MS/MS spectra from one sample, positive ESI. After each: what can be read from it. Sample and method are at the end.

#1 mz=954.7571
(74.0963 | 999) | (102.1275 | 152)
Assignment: Tentative composition C61H102NaO6+. What was isolated is the M+1 isotope of that ion. Energy setting: 27.5.

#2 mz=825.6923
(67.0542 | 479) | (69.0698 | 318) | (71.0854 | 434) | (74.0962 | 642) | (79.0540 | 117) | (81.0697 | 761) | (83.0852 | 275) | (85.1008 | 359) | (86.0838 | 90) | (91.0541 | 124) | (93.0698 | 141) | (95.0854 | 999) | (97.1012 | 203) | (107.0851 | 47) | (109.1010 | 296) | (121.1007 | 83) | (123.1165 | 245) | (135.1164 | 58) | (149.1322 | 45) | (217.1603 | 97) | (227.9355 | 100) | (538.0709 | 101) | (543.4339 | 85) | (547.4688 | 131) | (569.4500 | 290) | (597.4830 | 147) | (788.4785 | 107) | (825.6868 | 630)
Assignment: Small ions: 135.1164 C10H15+, 123.1165 C9H15+, 121.1007 C9H13+, 109.1010 C8H13+, 97.1012 C7H13+, 95.0854 C7H11+, 93.0698 C7H9+, 91.0541 C7H7+, 85.1008 C6H13+, 83.0852 C6H11+, 81.0697 C6H9+, 79.0540 C6H7+, 74.0962 C4H12N+, 71.0854 C5H11+, 69.0698 C5H9+, 67.0542 C5H7+. Energy setting: 27.5.

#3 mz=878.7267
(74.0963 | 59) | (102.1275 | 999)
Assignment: Tentative composition C55H98NaO6+. What was isolated is the M+1 isotope of that ion. Energy setting: 27.5.

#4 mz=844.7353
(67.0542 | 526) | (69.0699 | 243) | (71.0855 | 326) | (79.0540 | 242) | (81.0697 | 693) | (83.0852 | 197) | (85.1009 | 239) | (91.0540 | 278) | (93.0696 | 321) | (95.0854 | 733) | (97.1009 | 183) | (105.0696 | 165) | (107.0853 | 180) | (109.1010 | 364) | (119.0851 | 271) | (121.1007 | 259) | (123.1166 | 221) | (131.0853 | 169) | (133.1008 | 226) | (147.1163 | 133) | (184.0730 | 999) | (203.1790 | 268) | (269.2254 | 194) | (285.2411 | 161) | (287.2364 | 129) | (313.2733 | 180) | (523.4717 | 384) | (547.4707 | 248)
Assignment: Small ions: 147.1163 C11H15+, 133.1008 C10H13+, 131.0853 C10H11+, 123.1166 C9H15+, 121.1007 C9H13+, 119.0851 C9H11+, 109.1010 C8H13+, 107.0853 C8H11+, 105.0696 C8H9+, 97.1009 C7H13+, 95.0854 C7H11+, 93.0696 C7H9+, 91.0540 C7H7+, 85.1009 C6H13+, 83.0852 C6H11+, 81.0697 C6H9+, 79.0540 C6H7+, 71.0855 C5H11+, 69.0699 C5H9+, 67.0542 C5H7+. Commonly read as 91.0540 (benzyl or tropylium), though other structures fit. Energy setting: 27.5.

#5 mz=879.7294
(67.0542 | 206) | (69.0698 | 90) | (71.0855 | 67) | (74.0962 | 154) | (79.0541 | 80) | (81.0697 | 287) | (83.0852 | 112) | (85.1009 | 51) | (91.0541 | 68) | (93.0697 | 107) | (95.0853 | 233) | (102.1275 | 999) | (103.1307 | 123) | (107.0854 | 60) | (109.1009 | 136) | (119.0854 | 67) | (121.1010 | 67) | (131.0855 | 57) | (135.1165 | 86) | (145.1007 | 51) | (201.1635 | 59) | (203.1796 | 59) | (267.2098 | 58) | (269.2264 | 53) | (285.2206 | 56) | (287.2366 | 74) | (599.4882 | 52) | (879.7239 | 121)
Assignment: Tentative composition C55H98NaO6+. What was isolated is the M+2 isotope of that ion. Energy setting: 27.5.

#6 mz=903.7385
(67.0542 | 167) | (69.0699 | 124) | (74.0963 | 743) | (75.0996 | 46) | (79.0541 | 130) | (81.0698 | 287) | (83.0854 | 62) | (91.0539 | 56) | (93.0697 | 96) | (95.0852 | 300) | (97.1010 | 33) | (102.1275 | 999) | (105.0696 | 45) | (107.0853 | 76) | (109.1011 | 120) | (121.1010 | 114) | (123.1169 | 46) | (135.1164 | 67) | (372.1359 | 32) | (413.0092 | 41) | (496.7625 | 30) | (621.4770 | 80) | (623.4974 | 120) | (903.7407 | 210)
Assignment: Tentative composition C57H100NaO6+. Much of the strong signal is not assigned to this ion. Energy setting: 27.5.

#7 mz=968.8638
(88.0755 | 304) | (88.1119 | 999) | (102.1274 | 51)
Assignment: Tentative composition C62H114NO6+. Class: Glycerolipids. Energy setting: 27.5.

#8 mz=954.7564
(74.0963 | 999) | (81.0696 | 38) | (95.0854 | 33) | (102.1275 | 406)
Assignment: Tentative composition C61H102NaO6+. What was isolated is the M+1 isotope of that ion. Energy setting: 27.5.

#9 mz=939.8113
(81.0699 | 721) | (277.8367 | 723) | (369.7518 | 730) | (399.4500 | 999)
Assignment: Tentative composition C59H107N2O6+. Another ion of the same compound would help confirm this. Much of the strong signal is not assigned to this ion. Energy setting: 27.5.

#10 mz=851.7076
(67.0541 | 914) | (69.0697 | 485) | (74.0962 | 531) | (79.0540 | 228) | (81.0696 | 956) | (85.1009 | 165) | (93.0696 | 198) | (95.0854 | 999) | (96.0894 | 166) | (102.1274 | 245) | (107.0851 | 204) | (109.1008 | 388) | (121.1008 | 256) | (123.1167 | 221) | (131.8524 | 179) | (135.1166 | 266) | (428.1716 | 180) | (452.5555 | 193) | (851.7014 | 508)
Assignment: Small ions: 135.1166 C10H15+, 123.1167 C9H15+, 121.1008 C9H13+, 109.1008 C8H13+, 107.0851 C8H11+, 102.1274 C6H16N+, 95.0854 C7H11+, 93.0696 C7H9+, 85.1009 C6H13+, 81.0696 C6H9+, 79.0540 C6H7+, 74.0962 C4H12N+, 69.0697 C5H9+, 67.0541 C5H7+. Energy setting: 27.5.

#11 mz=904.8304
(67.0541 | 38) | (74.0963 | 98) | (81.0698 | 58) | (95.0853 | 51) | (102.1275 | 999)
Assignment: Tentative composition C57H110NO6+. Energy setting: 27.5.
Peak assignments: 95.0853 C7H11+ | 81.0698 C6H9+

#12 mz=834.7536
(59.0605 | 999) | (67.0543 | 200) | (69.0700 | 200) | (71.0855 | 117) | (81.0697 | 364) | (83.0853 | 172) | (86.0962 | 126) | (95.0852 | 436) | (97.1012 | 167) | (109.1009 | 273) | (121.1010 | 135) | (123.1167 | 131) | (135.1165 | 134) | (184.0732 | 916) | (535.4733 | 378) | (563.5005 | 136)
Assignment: Small ions: 135.1165 C10H15+, 123.1167 C9H15+, 121.1010 C9H13+, 109.1009 C8H13+, 97.1012 C7H13+, 95.0852 C7H11+, 86.0962 C5H12N+, 83.0853 C6H11+, 81.0697 C6H9+, 71.0855 C5H11+, 69.0700 C5H9+, 67.0543 C5H7+, 59.0605 C2H7N2+. Energy setting: 27.5.

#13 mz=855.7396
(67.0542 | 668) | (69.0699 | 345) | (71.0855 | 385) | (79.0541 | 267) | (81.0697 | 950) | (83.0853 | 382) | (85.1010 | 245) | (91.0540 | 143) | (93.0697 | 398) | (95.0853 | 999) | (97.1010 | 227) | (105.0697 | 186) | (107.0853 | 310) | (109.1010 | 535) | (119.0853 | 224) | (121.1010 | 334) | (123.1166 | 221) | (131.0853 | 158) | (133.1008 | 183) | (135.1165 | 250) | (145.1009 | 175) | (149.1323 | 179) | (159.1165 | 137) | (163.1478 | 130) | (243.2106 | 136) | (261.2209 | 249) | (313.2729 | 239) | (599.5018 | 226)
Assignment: Tentative composition C55H99O6+. Energy setting: 27.5.
Peak assignments: 599.5018 C39H67O4+ | 313.2729 C19H37O3+ | 261.2209 C18H29O+ | 243.2106 C18H27+ | 163.1478 C12H19+ | 159.1165 C12H15+ | 149.1323 C11H17+ | 145.1009 C11H13+ | 135.1165 C10H15+ | 133.1008 C10H13+ | 131.0853 C10H11+ | 123.1166 C9H15+ | 121.1010 C9H13+ | 119.0853 C9H11+ | 109.1010 C8H13+ | 107.0853 C8H11+ | 105.0697 C8H9+ | 97.1010 C7H13+ | 95.0853 C7H11+ | 93.0697 C7H9+ | 91.0540 C7H7+ | 85.1010 C6H13+ | 83.0853 C6H11+ | 81.0697 C6H9+ | 79.0541 C6H7+ | 71.0855 C5H11+ | 69.0699 C5H9+ | 67.0542 C5H7+

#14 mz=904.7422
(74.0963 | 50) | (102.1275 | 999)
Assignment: Tentative composition C57H100NaO6+. What was isolated is the M+1 isotope of that ion. Energy setting: 27.5.

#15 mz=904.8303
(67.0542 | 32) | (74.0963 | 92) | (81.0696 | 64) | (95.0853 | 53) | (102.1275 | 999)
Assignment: Tentative composition C57H110NO6+. Energy setting: 27.5.
Peak assignments: 95.0853 C7H11+ | 81.0696 C6H9+

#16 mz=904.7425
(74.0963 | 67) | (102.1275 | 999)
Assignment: Tentative composition C57H100NaO6+. What was isolated is the M+1 isotope of that ion. Energy setting: 27.5.

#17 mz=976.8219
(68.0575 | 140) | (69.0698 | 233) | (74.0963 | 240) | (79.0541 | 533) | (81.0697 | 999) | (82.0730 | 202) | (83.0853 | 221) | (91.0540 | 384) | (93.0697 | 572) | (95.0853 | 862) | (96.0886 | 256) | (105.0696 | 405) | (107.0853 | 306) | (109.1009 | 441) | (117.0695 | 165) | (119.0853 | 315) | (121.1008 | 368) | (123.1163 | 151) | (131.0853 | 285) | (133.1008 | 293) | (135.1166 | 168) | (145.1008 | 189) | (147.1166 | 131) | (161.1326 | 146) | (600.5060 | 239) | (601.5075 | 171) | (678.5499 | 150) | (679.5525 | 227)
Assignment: The ion is C63H108NO6+. Class: Glycerolipids. What was isolated is the M+2 isotope of that ion. Energy setting: 27.5.

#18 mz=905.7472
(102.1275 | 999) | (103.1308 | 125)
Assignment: Tentative composition C57H100NaO6+. What was isolated is the M+2 isotope of that ion. Energy setting: 27.5.

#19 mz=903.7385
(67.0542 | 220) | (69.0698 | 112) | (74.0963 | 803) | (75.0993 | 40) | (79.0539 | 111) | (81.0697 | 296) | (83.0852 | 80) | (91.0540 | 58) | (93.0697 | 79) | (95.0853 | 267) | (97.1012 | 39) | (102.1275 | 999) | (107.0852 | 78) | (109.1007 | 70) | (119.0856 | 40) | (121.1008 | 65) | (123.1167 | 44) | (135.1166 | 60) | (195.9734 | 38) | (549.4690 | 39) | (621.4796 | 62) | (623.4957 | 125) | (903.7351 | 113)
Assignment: Tentative composition C57H100NaO6+. Much of the strong signal is not assigned to this ion. Energy setting: 27.5.
